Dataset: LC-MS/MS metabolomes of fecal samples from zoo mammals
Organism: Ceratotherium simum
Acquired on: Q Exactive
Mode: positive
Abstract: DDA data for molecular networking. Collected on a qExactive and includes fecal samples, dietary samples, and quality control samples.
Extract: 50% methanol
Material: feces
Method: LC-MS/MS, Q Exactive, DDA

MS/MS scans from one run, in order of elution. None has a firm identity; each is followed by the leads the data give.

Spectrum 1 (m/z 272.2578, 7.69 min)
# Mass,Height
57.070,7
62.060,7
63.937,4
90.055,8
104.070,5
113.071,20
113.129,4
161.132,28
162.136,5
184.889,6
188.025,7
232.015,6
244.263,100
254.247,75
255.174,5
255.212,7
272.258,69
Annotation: Ion C16H34NO2+, likely [M+H]+ of C16H33NO2; structure open. This scan alone may not settle the call.
Peak formulas, by exact mass: 57.070 C4H9+ | 62.060 C2H8NO+ | 90.055 C3H8NO2+ (C13H26 lost) | 104.070 C4H10NO2+ (C12H24 lost) | 244.263 C15H34NO+ (CO lost) | 254.247 C16H32NO+ (H2O lost) | 272.258 C16H34NO2+ (precursor)

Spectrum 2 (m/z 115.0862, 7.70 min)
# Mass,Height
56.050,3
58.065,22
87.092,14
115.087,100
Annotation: Ion C5H11N2O+, likely [M+H]+ of C5H10N2O; structure open.
Peak formulas, by exact mass: 56.050 C3H6N+ (C2H5NO lost) | 58.065 C3H8N+ (C2H3NO lost) | 87.092 C4H11N2+ (CO lost) | 115.087 C5H11N2O+ (precursor)
Chance of each structure for C5H10N2O [M+H]+: 1,3-Dimethyl-2-imidazolidinone, CN1CCN(C)C1=O: 34% | 1-methylpiperazin-2-one, CN1CCNCC1=O: 7% | other: 59%

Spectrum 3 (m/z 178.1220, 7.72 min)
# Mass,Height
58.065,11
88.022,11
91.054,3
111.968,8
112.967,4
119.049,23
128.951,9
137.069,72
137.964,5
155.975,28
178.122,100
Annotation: Tentative composition C11H16NO+.

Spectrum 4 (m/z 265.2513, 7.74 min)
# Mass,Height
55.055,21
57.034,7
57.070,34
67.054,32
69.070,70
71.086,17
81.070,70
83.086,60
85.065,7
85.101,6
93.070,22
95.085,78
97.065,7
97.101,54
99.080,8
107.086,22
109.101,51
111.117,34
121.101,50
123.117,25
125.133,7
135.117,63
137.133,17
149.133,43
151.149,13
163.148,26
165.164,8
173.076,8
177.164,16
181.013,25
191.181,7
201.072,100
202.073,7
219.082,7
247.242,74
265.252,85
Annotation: Composition C18H33O+; not identified further. Class: Fatty Acyls.
Peak formulas, by exact mass: 55.055 C4H7+ | 57.034 C3H5O+ | 57.070 C4H9+ | 67.054 C5H7+ (C13H26O lost) | 69.070 C5H9+ (C13H24O lost) | 71.086 C5H11+ (C13H22O lost) | 81.070 C6H9+ (C12H24O lost) | 83.086 C6H11+ (C12H22O lost) | 85.065 C5H9O+ (C13H24 lost) | 85.101 C6H13+ (C12H20O lost) | 93.070 C7H9+ (C11H24O lost) | 95.085 C7H11+ (C11H22O lost) | 97.065 C6H9O+ (C12H24 lost) | 97.101 C7H13+ (C11H20O lost) | 99.080 C6H11O+ (C12H22 lost) | 107.086 C8H11+ (C10H22O lost) | 109.101 C8H13+ (C10H20O lost) | 111.117 C8H15+ (C10H18O lost) | 121.101 C9H13+ (C9H20O lost) | 123.117 C9H15+ (C9H18O lost) | 125.133 C9H17+ (C9H16O lost) | 135.117 C10H15+ (C8H18O lost) | 137.133 C10H17+ (C8H16O lost) | 149.133 C11H17+ (C7H16O lost) | 151.149 C11H19+ (C7H14O lost) | 163.148 C12H19+ (C6H14O lost) | 165.164 C12H21+ (C6H12O lost) | 177.164 C13H21+ (C5H12O lost) | 247.242 C18H31+ (H2O lost) | 265.252 C18H33O+ (precursor)

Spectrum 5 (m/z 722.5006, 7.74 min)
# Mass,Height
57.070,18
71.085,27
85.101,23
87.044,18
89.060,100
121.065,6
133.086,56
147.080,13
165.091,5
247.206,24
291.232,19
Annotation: [M+NH4]+ of C37H68O12; a weak lead is CCCCCCCCCc1ccc(OCCOCCOCCOCCOCCOCCOCCOCCOCCOCCOCCO)cc1 or something close to it. Class: Phenol ethers.
Peak formulas, by exact mass: 57.070 C4H9+ | 71.085 C5H11+ | 85.101 C6H13+ | 87.044 C4H7O2+ | 89.060 C4H9O2+ | 121.065 C8H9O+ | 133.086 C6H13O3+ | 147.080 C10H11O+ | 165.091 C10H13O2+ | 247.206 C17H27O+ | 291.232 C19H31O2+
Chance of each structure for C37H68O12 [M+NH4]+: CCCCCCCCCc1ccc(OCCOCCOCCOCCOCCOCCOCCOCCOCCOCCOCCO)cc1: 37% | CCCCCCC(C)(C)c1ccc(OCCOCCOCCOCCOCCOCCOCCOCCOCCOCCOCCO)cc1: 11% | CCC(C)CCC(CC)c1ccc(OCCOCCOCCOCCOCCOCCOCCOCCOCCOCCOCCO)cc1: 6% | other: 46%

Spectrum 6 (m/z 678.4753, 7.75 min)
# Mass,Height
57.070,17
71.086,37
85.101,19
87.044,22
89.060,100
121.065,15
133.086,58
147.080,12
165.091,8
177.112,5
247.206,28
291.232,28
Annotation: [M+NH4]+ of C35H64O11; a weak lead is CC(C)CCCCCCc1ccc(OCCOCCOCCOCCOCCOCCOCCOCCOCCOCCO)cc1 or something close to it. Class: Phenol ethers.
Peak formulas, by exact mass: 57.070 C4H9+ | 71.086 C5H11+ | 85.101 C6H13+ | 87.044 C4H7O2+ | 89.060 C4H9O2+ | 121.065 C8H9O+ | 133.086 C6H13O3+ | 147.080 C10H11O+ | 165.091 C10H13O2+ | 177.112 C8H17O4+ | 247.206 C17H27O+ | 291.232 C19H31O2+
Chance of each structure for C35H64O11 [M+NH4]+: CCCCCCCCCc1ccc(OCCOCCOCCOCCOCCOCCOCCOCCOCCOCCO)cc1: 29% | CCCCCCC(C)(C)c1ccc(OCCOCCOCCOCCOCCOCCOCCOCCOCCOCCO)cc1: 14% | CC(C)C(C)CC(C)(C)c1ccc(OCCOCCOCCOCCOCCOCCOCCOCCOCCOCCO)cc1: 6% | CC(C)CCCCCCc1ccc(OCCOCCOCCOCCOCCOCCOCCOCCOCCOCCO)cc1: 3% | other: 48%

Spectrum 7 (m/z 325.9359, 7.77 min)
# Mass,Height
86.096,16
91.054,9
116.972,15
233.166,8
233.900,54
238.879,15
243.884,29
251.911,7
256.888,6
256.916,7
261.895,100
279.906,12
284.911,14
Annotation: Likely inorganic or metal-containing ion.

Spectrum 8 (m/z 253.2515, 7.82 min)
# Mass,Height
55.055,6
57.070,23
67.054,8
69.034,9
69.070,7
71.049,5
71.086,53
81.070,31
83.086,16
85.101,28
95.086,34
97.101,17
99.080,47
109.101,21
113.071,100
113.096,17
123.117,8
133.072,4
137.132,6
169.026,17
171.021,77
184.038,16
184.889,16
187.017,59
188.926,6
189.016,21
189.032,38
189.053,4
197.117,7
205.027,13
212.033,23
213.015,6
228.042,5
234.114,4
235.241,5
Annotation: Composition C17H33O+; not identified further. Some main peaks are unassigned, so the spectrum may be mixed.

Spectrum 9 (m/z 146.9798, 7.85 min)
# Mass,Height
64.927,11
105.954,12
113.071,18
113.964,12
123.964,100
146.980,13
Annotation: Likely inorganic or metal-containing ion.

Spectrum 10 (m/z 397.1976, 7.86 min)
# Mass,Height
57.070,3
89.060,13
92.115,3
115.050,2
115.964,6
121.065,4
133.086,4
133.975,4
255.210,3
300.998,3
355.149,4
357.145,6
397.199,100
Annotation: Tentative composition C22H30NaO5+. This scan alone may not settle the call.

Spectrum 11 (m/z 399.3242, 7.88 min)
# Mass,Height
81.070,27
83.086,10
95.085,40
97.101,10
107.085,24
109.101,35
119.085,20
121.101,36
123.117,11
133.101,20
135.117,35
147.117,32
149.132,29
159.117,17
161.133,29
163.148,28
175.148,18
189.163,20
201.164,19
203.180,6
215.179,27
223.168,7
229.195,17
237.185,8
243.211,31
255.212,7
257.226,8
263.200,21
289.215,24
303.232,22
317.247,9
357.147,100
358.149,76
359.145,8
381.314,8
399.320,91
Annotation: Fragments with one fitting formula: 163.148 C12H19+, 161.133 C12H17+, 159.117 C12H15+, 149.132 C11H17+, 147.117 C11H15+, 135.117 C10H15+, 133.101 C10H13+, 123.117 C9H15+, 121.101 C9H13+, 119.085 C9H11+, 109.101 C8H13+, 107.085 C8H11+, 97.101 C7H13+, 95.085 C7H11+, 83.086 C6H11+, 81.070 C6H9+.

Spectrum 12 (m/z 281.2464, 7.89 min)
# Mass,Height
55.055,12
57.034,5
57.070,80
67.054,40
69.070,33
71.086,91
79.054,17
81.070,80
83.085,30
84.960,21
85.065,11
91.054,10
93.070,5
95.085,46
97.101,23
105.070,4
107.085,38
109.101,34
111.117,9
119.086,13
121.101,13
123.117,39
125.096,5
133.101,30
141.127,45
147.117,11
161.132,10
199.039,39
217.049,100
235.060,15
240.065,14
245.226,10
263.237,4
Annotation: Composition C18H33O2+; not identified further.
Peak formulas, by exact mass: 55.055 C4H7+ | 57.034 C3H5O+ | 57.070 C4H9+ | 67.054 C5H7+ | 69.070 C5H9+ | 71.086 C5H11+ | 79.054 C6H7+ | 81.070 C6H9+ | 83.085 C6H11+ (C12H22O2 lost) | 85.065 C5H9O+ (C13H24O lost) | 91.054 C7H7+ (C11H26O2 lost) | 93.070 C7H9+ (C11H24O2 lost) | 95.085 C7H11+ (C11H22O2 lost) | 97.101 C7H13+ (C11H20O2 lost) | 105.070 C8H9+ (C10H24O2 lost) | 107.085 C8H11+ (C10H22O2 lost) | 109.101 C8H13+ (C10H20O2 lost) | 111.117 C8H15+ (C10H18O2 lost) | 119.086 C9H11+ (C9H22O2 lost) | 121.101 C9H13+ (C9H20O2 lost) | 123.117 C9H15+ (C9H18O2 lost) | 125.096 C8H13O+ (C10H20O lost) | 133.101 C10H13+ (C8H20O2 lost) | 141.127 C9H17O+ (C9H16O lost) | 147.117 C11H15+ (C7H18O2 lost) | 245.226 C18H29+ (2 H2O lost) | 263.237 C18H31O+ (H2O lost)

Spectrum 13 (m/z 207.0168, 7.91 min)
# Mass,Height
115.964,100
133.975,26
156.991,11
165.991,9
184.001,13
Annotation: Likely inorganic or metal-containing ion.

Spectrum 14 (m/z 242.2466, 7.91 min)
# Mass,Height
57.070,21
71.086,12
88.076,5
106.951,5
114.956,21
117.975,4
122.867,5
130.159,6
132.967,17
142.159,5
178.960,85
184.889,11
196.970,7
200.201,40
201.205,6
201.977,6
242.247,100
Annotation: Ion C15H32NO+, likely [M+H]+ of C15H31NO; structure open.

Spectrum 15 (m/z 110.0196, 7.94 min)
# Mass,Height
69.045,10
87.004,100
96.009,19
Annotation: Reads as magnesium adduct ion (MgC2H4N3O+). This scan alone may not settle the call.
